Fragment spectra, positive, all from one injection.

{"Title": "S1", "PrecursorCharge": "1+", "SelectedIonMz": 472.2180, "msms": [[285.1132,669],[299.1291,599],[317.1396,608],[345.1345,827,"C19H21O6+"],[363.1450,711,"C19H23O7+"],[377.1606,871,"C20H25O7+ loss of C2H9NO3"],[405.1544,826,"C21H25O8+ loss of CH9NO2"],[405.1940,611],[423.1635,999],[437.1753,657]]}
Annotation: Ion C22H34NO10+, likely [M+NH4]+ of C22H30O10; structure open. (p = 0.94). RT = 7.7 min

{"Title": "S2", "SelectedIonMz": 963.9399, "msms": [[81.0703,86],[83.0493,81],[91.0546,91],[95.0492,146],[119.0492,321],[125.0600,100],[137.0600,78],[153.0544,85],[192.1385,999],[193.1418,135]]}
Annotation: Fragments with one fitting formula: 153.0544 C8H9O3+, 137.0600 C8H9O2+, 125.0600 C7H9O2+, 95.0492 C6H7O+, 91.0546 C7H7+, 83.0493 C5H7O+, 81.0703 C6H9+. RT = 8.0 min

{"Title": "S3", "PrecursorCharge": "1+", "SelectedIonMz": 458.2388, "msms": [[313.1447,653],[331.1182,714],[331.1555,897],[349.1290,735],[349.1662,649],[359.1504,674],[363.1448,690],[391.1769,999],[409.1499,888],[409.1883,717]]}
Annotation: Probably not a sample metabolite as such: calcium adduct ion, CaC17H39N4O6Na+. (p = 0.77). RT = 8.2 min

{"Title": "S4", "SelectedIonMz": 305.1382, "msms": [[137.0600,632,"C8H9O2+"],[145.1012,677,"C11H13+"],[157.1016,588,"C12H13+"],[177.0915,626,"C11H13O2+"],[185.0957,623,"C13H13O+"],[227.1070,617,"C15H15O2+ loss of C2H6O3"],[245.1158,702],[245.1542,717],[287.1654,999],[305.1417,629,"C17H21O5+ precursor"]]}
Annotation: Ion formula probably C17H21O5+. (p = 0.87). RT = 7.9 min.
Ranked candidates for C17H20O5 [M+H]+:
Matricarin, CC(=O)OC1CC(C)=C2C(=O)C=C(C)C2C2OC(=O)C(C)C12, p=38%
C=C1CC(OC(C)=O)C2C(=C)C(=O)OC2C2C(C)C(=O)CC12, p=4%
none of these, p=58%

{"Title": "S5", "PrecursorCharge": "1+", "SelectedIonMz": 297.1697, "msms": [[133.1012,822,"C10H13+"],[161.1325,857,"C12H17+"],[173.1325,821,"C13H17+"],[177.0911,716,"C11H13O2+"],[201.1274,789,"C14H17O+ loss of C2H8O4"],[205.0860,999],[219.1379,948,"C14H19O2+ loss of C2H6O3"],[237.1118,823,"C13H17O4+ loss of C3H8O"],[279.1592,932,"C16H23O4+ loss of H2O"],[297.1703,700,"C16H25O5+ precursor"]]}
Annotation: Ion C16H25O5+, likely [M+H]+ of C16H24O5; structure open. (p = 0.87). RT = 7.6 min

{"Title": "S6", "SelectedIonMz": 544.2393, "msms": [[81.0701,102,"C6H9+"],[83.0495,104,"C5H7O+"],[95.0493,118,"C6H7O+"],[107.0857,127,"C8H11+"],[109.0649,146,"C7H9O+"],[119.0493,284,"C8H7O+"],[121.0649,116,"C8H9O+"],[125.0598,102,"C7H9O2+"],[151.0755,118,"C9H11O2+"],[192.1384,999,"C12H18NO+"]]}
Annotation: Ion formula probably C25H38NO12+. (p = 0.61). RT = 8.0 min

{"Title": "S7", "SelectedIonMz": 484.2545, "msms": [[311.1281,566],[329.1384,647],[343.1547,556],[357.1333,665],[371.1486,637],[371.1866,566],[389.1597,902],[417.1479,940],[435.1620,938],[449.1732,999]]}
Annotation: Ion formula C24H38NO9+; adduct and structure open. RT = 7.4 min

{"Title": "S8", "PrecursorCharge": "1+", "SelectedIonMz": 528.2439, "msms": [[95.0491,332,"C6H7O+"],[107.0856,327,"C8H11+"],[109.0649,357,"C7H9O+"],[124.0758,999],[138.0914,335],[155.0704,459,"C8H11O3+"],[164.1071,866,"C10H14NO+"],[208.1333,906,"C12H18NO2+"],[415.1748,316,"C23H27O7+"],[461.1845,420]]}
Annotation: Ion formula probably C25H38NO11+. (p = 0.80). RT = 7.2 min

{"Title": "S9", "SelectedIonMz": 488.2486, "msms": [[95.0492,428,"C6H7O+"],[109.0649,414,"C7H9O+"],[119.0493,394,"C8H7O+"],[192.1384,999,"C12H18NO+"],[329.1389,428],[343.1549,395,"C20H23O5+"],[361.1266,390],[361.1671,458],[379.1364,413],[421.1937,526,"C18H31NO10+•"]]}
Annotation: Ion formula probably C23H38NO10+. This ion alone may not settle the call. (p = 0.83). RT = 8.0 min

{"Title": "S10", "PrecursorCharge": "1+", "SelectedIonMz": 514.2652, "msms": [[93.0700,208,"C7H9+"],[95.0492,198,"C6H7O+"],[107.0857,175,"C8H11+"],[109.0650,231,"C7H9O+"],[119.0493,255,"C8H7O+"],[131.0704,250,"C6H11O3+"],[167.0705,176,"C9H11O3+"],[192.1384,999,"C12H18NO+"],[327.1228,199],[447.2141,201]]}
Annotation: Ion formula probably C25H40NO10+. This ion alone may not settle the call. (p = 0.85). RT = 8.0 min

{"Title": "S11", "PrecursorCharge": "1+", "SelectedIonMz": 502.2288, "msms": [[109.0650,737,"C7H9O+"],[167.0707,812,"C9H11O3+"],[315.1230,799],[343.1176,706],[375.1441,999,"C20H23O7+"],[393.1560,773],[407.1700,736,"C21H27O8+ loss of C2H9NO3"],[435.1554,831],[453.1740,817],[467.1859,742]]}
Annotation: Ion formula probably C23H36NO11+. This ion alone may not settle the call. (p = 0.89). RT = 7.8 min

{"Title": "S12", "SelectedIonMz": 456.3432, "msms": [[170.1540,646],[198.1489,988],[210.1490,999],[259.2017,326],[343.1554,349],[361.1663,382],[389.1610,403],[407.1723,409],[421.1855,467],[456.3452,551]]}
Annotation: Ion C24H46N3O5+, likely [M+H]+ of C24H45N3O5; structure open. Much of the strong signal is not assigned to this ion. RT = 7.3 min

{"Title": "S13", "PrecursorCharge": "1+", "SelectedIonMz": 502.2285, "msms": [[95.0491,707,"C6H7O+"],[109.0650,829,"C7H9O+"],[315.1226,745],[361.1281,684],[375.1444,984,"C20H23O7+"],[393.1550,724,"C20H25O8+"],[407.1726,887],[435.1610,999],[453.1777,776],[467.1879,670]]}
Annotation: Ion formula C23H36NO11+; adduct and structure open. This ion alone may not settle the call. (p = 0.91). RT = 7.4 min

{"Title": "S14", "PrecursorCharge": "1+", "SelectedIonMz": 442.2438, "msms": [[315.1593,632,"C19H23O4+"],[333.1331,588],[347.1487,738,"C19H23O6+ loss of C3H13NO2"],[347.1861,615,"C20H27O5+ loss of C2H9NO3"],[375.1428,587],[375.1812,833,"C21H27O6+ loss of CH9NO2"],[379.1756,747,"C20H27O7+ loss of C2H9NO"],[393.1538,999],[393.1930,601],[407.2076,560,"C22H31O7+ loss of H2O + NH3"]]}
Annotation: Ion C22H36NO8+, likely [M+NH4]+ of C22H32O8; structure open. (p = 0.96). RT = 8.3 min

{"Title": "S15", "PrecursorCharge": "1+", "SelectedIonMz": 368.1702, "msms": [[101.0598,192,"C5H9O2+"],[262.1076,999,"C14H16NO4+"],[287.1643,570],[294.1339,259,"C15H20NO5+ loss of C3H6O2"],[315.1591,121],[333.1696,467],[336.1448,105,"C17H22NO6+ loss of CH4O"],[351.1429,93],[351.1803,159],[368.1692,115,"C18H26NO7+ precursor"]]}
Annotation: Ion formula probably C18H26NO7+. (p = 0.62). RT = 7.1 min

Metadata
Source given for the study: environmental samples
Instrument: Q Exactive
Study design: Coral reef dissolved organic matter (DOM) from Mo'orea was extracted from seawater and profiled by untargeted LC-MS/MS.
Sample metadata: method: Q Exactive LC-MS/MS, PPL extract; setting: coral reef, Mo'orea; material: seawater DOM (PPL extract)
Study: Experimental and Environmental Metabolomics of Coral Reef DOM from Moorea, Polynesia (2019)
